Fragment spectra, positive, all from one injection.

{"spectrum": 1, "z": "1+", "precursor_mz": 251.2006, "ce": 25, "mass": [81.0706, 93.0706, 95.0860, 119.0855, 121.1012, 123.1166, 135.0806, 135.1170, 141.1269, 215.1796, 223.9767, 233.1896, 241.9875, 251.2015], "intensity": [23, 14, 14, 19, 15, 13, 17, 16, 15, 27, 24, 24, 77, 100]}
Ion formula C16H27O2+; adduct and structure open. Confidence 0.91. It comes off at 11 s.
Fragment ions: 81.0706 C6H9+; 93.0706 C7H9+; 95.0860 C7H11+; 119.0855 C9H11+; 121.1012 C9H13+; 123.1166 C9H15+; 135.0806 C9H11O+; 135.1170 C10H15+; 215.1796 C16H23+; 251.2015 precursor

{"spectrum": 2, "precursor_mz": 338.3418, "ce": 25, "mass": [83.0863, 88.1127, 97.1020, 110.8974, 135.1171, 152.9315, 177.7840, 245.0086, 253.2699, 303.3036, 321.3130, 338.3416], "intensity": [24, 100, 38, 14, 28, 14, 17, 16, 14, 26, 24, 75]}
Best ion formula, uncertain: C22H44NO+. This scan alone may not settle the call. Confidence 0.85. It comes off at 12 s.
Chance of each structure for C22H43NO [M+H]+: N-pentylheptadec-9-enamide, CCCCCCCC=CCCCCCCCC(=O)NCCCCC (31%); other (69%)
Fragment ions: 83.0863 C6H11+; 88.1127 C5H14N+; 97.1020 C7H13+; 135.1171 C10H15+; 338.3416 precursor

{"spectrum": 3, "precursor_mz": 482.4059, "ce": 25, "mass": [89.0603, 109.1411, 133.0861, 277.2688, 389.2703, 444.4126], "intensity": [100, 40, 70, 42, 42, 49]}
Ion formula C25H56NO7+; adduct and structure open. This scan alone may not settle the call. Some main peaks are unassigned, so the spectrum may be mixed. It comes off at 6 s.

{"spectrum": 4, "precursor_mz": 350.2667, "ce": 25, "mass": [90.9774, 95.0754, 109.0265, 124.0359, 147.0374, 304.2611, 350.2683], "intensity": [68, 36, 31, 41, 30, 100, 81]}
Best ion formula, uncertain: C19H37NNaO3+. This scan alone may not settle the call. It comes off at 8 s.

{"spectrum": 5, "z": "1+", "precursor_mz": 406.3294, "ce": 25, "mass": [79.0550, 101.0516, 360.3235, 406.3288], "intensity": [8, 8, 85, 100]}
Best ion formula, uncertain: C23H45NNaO3+. This scan alone may not settle the call. It comes off at 13 s.

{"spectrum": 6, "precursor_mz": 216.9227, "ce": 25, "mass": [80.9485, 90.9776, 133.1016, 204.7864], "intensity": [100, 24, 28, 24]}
Likely inorganic or metal-containing ion. Confidence 0.65. The spectrum may be mixed. It comes off at 10 s.

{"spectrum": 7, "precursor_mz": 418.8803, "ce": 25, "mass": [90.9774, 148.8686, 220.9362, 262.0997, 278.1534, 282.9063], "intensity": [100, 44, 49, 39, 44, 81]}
Likely inorganic or metal-containing ion. Confidence 0.65. It comes off at 10 s.

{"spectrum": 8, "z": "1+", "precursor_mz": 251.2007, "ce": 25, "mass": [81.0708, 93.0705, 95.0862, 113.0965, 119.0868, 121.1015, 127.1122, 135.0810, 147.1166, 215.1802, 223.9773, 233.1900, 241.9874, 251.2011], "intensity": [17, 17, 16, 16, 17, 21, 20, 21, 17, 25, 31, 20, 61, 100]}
Ion formula C16H27O2+; adduct and structure open. Confidence 0.91. It comes off at 3 s.
Fragment ions: 81.0708 C6H9+; 93.0705 C7H9+; 95.0862 C7H11+; 113.0965 C7H13O+; 119.0868 C9H11+; 121.1015 C9H13+; 127.1122 C8H15O+; 135.0810 C9H11O+; 147.1166 C11H15+; 215.1802 C16H23+; 251.2011 precursor

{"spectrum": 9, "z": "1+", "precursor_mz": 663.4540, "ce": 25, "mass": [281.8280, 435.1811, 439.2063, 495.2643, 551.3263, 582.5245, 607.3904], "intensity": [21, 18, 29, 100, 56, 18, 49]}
Ion formula C42H64O4P+; adduct and structure open. This scan alone may not settle the call. It comes off at 10 s.

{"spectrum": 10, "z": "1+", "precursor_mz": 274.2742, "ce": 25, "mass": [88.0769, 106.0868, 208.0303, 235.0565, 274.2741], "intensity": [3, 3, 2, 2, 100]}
Best ion formula, uncertain: C16H36NO2+. This scan alone may not settle the call. Confidence 0.86. It comes off at 4 s.
Fragment ions: 88.0769 C4H10NO+; 106.0868 C4H12NO2+; 274.2741 precursor

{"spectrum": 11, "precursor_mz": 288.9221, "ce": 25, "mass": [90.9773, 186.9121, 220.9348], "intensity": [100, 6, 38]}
Likely inorganic or metal-containing ion. Confidence 0.65. It comes off at 3 s.

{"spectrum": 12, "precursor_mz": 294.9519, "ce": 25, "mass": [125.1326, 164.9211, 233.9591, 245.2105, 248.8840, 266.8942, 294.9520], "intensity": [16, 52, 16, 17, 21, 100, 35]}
Likely inorganic or metal-containing ion. This scan alone may not settle the call. Confidence 0.78. The spectrum may be mixed. It comes off at 13 s.

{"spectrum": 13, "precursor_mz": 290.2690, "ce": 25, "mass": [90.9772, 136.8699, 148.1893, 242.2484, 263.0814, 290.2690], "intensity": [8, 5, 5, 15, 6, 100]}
Best ion formula, uncertain: C16H36NO3+. It comes off at 14 s.

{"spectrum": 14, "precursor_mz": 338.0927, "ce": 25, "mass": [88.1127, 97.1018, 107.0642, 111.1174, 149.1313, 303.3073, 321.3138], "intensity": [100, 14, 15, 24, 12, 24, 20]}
Fragments with one fitting formula: 111.1174 C8H15+, 97.1018 C7H13+, 88.1127 C5H14N+. The spectrum may be mixed. It comes off at 13 s.

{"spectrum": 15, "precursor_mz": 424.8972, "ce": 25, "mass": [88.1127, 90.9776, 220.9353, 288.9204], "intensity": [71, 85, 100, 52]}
Likely inorganic or metal-containing ion. Confidence 0.65. The spectrum may be mixed. It comes off at 7 s.

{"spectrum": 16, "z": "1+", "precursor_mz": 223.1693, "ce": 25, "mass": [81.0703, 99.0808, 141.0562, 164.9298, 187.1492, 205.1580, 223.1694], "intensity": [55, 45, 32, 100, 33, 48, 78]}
Best ion formula, uncertain: C14H23O2+. The spectrum may be mixed. It comes off at 9 s.

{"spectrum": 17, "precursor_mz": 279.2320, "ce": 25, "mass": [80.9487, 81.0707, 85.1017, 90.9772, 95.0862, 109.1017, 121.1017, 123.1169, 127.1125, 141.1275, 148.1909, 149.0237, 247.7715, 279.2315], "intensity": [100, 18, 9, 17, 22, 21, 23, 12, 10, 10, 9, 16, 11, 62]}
Fragments with one fitting formula: 127.1125 C8H15O+, 123.1169 C9H15+, 121.1017 C9H13+, 109.1017 C8H13+, 95.0862 C7H11+, 85.1017 C6H13+, 81.0707 C6H9+. The spectrum may be mixed. It comes off at 5 s.

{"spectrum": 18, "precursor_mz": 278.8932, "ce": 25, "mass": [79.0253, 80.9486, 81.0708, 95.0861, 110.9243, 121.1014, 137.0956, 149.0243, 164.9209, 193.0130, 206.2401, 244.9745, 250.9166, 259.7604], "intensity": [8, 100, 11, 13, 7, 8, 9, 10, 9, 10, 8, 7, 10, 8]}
Likely inorganic or metal-containing ion. This scan alone may not settle the call. Confidence 0.78. The spectrum may be mixed. It comes off at 13 s.

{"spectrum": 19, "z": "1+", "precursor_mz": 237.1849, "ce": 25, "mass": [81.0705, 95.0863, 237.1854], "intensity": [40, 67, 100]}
Ion formula C15H25O2+; adduct and structure open. Likely class: Prenol lipids. This scan alone may not settle the call. Confidence 0.98. The spectrum may be mixed. It comes off at 10 s.
Chance of each structure for C15H24O2 [M+H]+: Capsidiol, C=C(C)C1CC=C2C(O)CC(O)C(C)C2(C)C1 (29%); Capnell-9(12)-ene-8beta,10alpha-diol, C=C1C(O)CC2CC3(C)CCC(C)(C)C3C12O (4%); C=C1CCC2(C(C)C)OC2C2C1CCC2(C)O (4%); other (63%)
Fragment ions: 81.0705 C6H9+; 95.0863 C7H11+; 237.1854 precursor

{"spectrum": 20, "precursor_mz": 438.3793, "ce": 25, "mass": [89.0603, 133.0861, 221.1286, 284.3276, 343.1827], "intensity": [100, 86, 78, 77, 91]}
Ion formula C23H52NO6+; adduct and structure open. This scan alone may not settle the call. It comes off at 7 s.

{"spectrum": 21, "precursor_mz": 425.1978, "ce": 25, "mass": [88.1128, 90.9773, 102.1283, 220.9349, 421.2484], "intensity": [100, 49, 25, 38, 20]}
Fragments with one fitting formula: 102.1283 C6H16N+, 88.1128 C5H14N+. The spectrum may be mixed. It comes off at 6 s.

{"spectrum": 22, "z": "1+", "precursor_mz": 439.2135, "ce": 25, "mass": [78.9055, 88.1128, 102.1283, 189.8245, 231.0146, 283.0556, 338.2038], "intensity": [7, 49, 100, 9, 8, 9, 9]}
Fragments with one fitting formula: 102.1283 C6H16N+, 88.1128 C5H14N+. It comes off at 11 s.

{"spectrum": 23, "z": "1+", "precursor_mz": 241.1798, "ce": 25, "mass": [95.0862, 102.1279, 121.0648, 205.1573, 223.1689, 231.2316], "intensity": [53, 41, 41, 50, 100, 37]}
Best ion formula, uncertain: C14H25O3+. The spectrum may be mixed. It comes off at 9 s.

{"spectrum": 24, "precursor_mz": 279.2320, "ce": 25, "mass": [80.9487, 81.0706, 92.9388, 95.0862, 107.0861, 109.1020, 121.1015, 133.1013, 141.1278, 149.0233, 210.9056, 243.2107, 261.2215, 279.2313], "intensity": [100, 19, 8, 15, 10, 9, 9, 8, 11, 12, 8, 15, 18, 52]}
Fragments with one fitting formula: 141.1278 C9H17O+, 133.1013 C10H13+, 121.1015 C9H13+, 109.1020 C8H13+, 107.0861 C8H11+, 95.0862 C7H11+, 81.0706 C6H9+. The spectrum may be mixed. It comes off at 13 s.

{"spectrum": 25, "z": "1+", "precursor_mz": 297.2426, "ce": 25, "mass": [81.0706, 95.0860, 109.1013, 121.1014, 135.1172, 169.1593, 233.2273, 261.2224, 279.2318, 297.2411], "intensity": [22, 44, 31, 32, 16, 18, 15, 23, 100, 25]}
Ion formula C18H33O3+; adduct and structure open. Confidence 1.00. It comes off at 12 s.
Fragment ions: 81.0706 C6H9+; 95.0860 C7H11+; 109.1013 C8H13+; 121.1014 C9H13+; 135.1172 C10H15+; 169.1593 C11H21O+; 233.2273 C17H29+; 261.2224 C18H29O+; 297.2411 precursor

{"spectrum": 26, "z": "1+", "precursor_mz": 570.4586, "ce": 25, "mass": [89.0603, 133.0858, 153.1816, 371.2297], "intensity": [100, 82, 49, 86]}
C29H64NO9+; most likely C29H60O9 as [M+NH4]+. No structure assigned. This scan alone may not settle the call. Confidence 0.81. It comes off at 7 s.
Chance of each structure for C29H60O9 [M+NH4]+: CCCCCCCCCCCCCOCCOCCOCCOCCOCCOCCOCCOCCO (30%); CCCCCCCCCCCC(C)OCCOCCOCCOCCOCCOCCOCCOCCO (4%); CC(C)CCCCCCCCCCOCCOCCOCCOCCOCCOCCOCCOCCO (3%); other (63%)
Fragment ions: 89.0603 C4H9O2+; 133.0858 C6H13O3+; 371.2297 C16H35O9+

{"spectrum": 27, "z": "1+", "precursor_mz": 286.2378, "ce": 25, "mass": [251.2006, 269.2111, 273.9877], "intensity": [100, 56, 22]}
Ion formula C16H32NO3+; adduct and structure open. It comes off at 6 s.

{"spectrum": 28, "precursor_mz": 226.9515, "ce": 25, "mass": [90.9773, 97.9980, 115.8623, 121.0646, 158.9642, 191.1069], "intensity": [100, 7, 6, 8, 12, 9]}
Probably not a sample metabolite as such: salt cluster ion, C3HO4F3Na3+. Confidence 0.97. It comes off at 12 s.

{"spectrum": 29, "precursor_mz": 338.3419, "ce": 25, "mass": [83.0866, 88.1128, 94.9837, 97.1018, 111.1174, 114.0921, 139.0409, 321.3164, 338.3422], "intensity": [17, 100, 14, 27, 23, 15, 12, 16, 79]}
Probably FA 22:1 amide, C22H43NO, as [M+H]+. Confidence 0.79. It comes off at 3 s.
Fragment ions: 83.0866 C6H11+; 88.1128 C5H14N+; 97.1018 C7H13+; 111.1174 C8H15+; 114.0921 C6H12NO+; 321.3164 C22H41O+; 338.3422 precursor

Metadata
Organism: Homo sapiens
Acquired on: Thermo Q Exactive Orbitrap
Run details: genotype: STBD1 knockdown (shSTBD1); material: renal cancer cells; strain: RCC4; method: positive ion mode; medium: DMEM with 10% fetal bovine serum; extract: methanol-chloroform lipid extraction
Dataset: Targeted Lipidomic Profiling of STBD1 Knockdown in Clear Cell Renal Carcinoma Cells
